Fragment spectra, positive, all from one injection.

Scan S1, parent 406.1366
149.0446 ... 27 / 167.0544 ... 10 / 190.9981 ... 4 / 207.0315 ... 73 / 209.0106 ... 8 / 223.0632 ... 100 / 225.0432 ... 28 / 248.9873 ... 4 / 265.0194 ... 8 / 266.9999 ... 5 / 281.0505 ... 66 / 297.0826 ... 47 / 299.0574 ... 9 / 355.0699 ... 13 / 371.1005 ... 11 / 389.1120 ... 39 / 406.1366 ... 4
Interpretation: Neutral losses: NH3 to 389.1120, H2O + NH3 to 371.1005. No formula scored well. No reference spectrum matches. RT 1.4 min.

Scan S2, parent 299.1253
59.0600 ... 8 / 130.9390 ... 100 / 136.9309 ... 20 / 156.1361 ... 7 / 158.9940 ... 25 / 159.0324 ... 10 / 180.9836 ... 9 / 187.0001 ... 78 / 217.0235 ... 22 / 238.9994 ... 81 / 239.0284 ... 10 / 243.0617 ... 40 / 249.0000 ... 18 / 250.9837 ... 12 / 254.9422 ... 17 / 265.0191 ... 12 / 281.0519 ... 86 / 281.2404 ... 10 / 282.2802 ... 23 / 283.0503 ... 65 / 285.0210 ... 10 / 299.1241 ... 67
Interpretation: Tentative composition C12H28O2PS2+. RT 1.4 min.

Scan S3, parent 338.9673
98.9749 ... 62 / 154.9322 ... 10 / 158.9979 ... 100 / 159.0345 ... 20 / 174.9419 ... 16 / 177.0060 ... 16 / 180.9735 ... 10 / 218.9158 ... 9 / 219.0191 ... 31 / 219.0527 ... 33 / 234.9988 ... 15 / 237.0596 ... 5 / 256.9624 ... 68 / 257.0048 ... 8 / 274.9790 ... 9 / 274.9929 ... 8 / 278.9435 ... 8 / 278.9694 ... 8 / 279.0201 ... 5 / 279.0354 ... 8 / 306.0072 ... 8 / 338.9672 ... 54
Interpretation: No formula scored well. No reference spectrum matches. RT 1.4 min.

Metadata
This injection: material: lipid standards; method: positive ion mode; run type: standard
Project: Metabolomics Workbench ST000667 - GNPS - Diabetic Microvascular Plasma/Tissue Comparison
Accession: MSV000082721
